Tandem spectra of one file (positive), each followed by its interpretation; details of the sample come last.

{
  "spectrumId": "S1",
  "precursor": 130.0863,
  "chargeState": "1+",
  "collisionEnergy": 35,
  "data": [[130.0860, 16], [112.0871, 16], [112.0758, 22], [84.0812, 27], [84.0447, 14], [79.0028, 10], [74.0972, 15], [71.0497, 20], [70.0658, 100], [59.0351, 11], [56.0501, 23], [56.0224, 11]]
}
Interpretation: C6H12NO2+; most likely C6H11NO2 as [M+H]+. No structure assigned. Estimated probability 0.82. The spectrum may be mixed. It comes off at 19.5 min.
Structure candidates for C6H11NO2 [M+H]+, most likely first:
3-iminohexanoic acid, CCCC(=N)CC(=O)O (0.06)
5-iminohexanoic acid, CC(=N)CCCC(=O)O (0.04)
O=C(O)CC1CCCN1 (0.04)
not listed (0.86)
Assigned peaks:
130.0860: precursor
112.0758: C6H10NO+ loss of H2O
84.0812: C5H10N+ loss of CH2O2
84.0447: C4H6NO+ loss of C2H6O
74.0972: C4H12N+ loss of C2O2
71.0497: C4H7O+ loss of C2H5NO
70.0658: C4H8N+ loss of C2H4O2
56.0501: C3H6N+ loss of C3H6O2

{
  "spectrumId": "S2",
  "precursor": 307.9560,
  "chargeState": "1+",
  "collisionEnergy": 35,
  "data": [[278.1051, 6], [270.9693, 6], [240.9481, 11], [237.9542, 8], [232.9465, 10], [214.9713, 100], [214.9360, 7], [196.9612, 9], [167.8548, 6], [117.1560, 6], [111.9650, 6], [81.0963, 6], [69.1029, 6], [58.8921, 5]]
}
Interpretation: Reads as inorganic or metal-containing ion. Estimated probability 0.80. It comes off at 19.5 min.

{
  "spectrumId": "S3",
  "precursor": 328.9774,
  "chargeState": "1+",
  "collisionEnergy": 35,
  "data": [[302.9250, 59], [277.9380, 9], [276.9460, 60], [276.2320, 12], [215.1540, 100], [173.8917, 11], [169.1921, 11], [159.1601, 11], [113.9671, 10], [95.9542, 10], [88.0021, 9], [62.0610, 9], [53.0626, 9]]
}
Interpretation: Reads as inorganic or metal-containing ion. A better scan would help confirm this. Estimated probability 0.78. It comes off at 19.6 min.

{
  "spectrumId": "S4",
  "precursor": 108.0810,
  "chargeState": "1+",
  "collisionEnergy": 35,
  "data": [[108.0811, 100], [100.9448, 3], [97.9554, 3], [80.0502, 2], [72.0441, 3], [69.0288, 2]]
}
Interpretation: Tentative composition C7H10N+. Possibly formed in the source. It comes off at 19.6 min.

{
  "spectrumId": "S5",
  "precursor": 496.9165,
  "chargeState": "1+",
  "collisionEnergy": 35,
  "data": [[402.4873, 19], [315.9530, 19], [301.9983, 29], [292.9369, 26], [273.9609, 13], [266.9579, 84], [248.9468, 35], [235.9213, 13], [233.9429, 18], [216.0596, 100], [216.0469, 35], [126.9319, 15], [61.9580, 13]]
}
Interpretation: Reads as inorganic or metal-containing ion. A better scan would help confirm this. Estimated probability 0.78. It comes off at 19.6 min.

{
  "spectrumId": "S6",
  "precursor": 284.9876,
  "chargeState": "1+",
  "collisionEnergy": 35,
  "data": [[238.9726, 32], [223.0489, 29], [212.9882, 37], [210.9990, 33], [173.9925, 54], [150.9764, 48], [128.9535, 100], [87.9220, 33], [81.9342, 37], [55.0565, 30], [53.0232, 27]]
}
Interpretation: Reads as inorganic or metal-containing ion. A better scan would help confirm this. Estimated probability 0.78. It comes off at 19.8 min.

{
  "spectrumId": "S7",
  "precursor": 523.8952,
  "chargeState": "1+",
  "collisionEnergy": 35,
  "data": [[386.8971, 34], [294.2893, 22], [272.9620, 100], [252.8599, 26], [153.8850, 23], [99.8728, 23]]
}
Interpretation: Reads as inorganic or metal-containing ion. Estimated probability 0.65. It comes off at 19.8 min.

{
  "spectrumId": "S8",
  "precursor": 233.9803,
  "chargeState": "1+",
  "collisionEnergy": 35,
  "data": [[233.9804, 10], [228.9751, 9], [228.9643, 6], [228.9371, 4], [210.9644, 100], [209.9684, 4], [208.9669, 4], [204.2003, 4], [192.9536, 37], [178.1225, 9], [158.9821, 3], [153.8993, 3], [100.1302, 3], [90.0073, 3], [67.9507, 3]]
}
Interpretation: Reads as inorganic or metal-containing ion. Estimated probability 0.80. It comes off at 19.8 min.

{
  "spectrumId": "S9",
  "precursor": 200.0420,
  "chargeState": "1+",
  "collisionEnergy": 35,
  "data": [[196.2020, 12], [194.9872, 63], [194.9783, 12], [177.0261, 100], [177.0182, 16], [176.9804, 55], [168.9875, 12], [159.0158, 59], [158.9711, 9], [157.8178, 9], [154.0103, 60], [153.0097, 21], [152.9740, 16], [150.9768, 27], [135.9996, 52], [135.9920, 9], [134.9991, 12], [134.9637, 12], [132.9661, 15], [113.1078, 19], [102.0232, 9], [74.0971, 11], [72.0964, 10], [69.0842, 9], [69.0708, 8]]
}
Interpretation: No formula scored well. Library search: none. It comes off at 19.8 min.

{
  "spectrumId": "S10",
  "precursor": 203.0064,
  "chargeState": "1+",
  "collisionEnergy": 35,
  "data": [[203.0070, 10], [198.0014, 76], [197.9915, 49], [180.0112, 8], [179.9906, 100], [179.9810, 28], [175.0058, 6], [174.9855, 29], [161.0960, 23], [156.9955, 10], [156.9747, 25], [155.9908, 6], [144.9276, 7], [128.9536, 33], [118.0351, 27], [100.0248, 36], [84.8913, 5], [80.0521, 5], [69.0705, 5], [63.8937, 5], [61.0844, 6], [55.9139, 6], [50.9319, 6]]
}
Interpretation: No formula scored well. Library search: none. It comes off at 19.8 min.

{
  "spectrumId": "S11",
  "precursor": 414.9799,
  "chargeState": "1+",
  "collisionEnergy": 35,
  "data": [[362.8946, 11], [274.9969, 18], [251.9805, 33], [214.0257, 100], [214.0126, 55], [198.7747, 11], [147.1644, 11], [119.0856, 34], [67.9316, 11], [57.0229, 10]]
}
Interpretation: By mass alone: 119.0856 C9H11+. Tentative formulas, best first: C14H13BrClN4O4+ 0.10. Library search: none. It comes off at 19.9 min.

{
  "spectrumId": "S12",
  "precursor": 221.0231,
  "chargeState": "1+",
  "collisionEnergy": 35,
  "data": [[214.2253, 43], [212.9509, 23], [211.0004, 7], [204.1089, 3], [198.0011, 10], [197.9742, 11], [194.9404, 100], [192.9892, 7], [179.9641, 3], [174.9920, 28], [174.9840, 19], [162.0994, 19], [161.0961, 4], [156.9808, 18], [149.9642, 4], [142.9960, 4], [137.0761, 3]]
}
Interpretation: Reads as inorganic or metal-containing ion. Estimated probability 0.80. It comes off at 19.9 min.

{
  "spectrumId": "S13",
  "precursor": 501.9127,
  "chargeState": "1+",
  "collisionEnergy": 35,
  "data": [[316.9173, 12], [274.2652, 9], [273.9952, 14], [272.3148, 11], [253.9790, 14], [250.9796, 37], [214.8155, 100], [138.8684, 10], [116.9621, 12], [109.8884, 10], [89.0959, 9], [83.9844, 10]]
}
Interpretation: Reads as inorganic or metal-containing ion. Estimated probability 0.65. It comes off at 19.9 min.

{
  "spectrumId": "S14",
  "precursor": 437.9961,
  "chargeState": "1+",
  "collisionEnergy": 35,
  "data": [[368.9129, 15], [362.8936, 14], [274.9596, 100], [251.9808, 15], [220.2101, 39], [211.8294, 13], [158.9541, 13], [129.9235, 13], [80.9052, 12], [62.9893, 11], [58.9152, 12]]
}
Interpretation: Reads as inorganic or metal-containing ion. Estimated probability 0.65. It comes off at 19.9 min.

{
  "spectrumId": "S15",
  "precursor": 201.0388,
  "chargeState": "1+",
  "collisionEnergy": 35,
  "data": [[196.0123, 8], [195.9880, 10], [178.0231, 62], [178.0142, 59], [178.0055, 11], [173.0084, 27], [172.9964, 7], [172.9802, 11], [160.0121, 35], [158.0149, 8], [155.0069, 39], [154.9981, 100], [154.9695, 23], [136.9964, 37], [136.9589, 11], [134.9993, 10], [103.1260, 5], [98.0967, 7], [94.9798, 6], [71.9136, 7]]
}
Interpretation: Losses from the precursor: C2H4 to 173.0084, C2H6O to 154.9981. By mass alone: 173.0084 C6H5O6+. No formula scored well. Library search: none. It comes off at 20.0 min.

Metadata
MS platform: Q Exactive
Run type: pooled QC
Method: HILIC positive mode DDA
Sample: material: Marine particulate matter; chromatography: HILIC; SeQuant ZIC- pHILIC (150 x 2.1mm,5um)
Dataset: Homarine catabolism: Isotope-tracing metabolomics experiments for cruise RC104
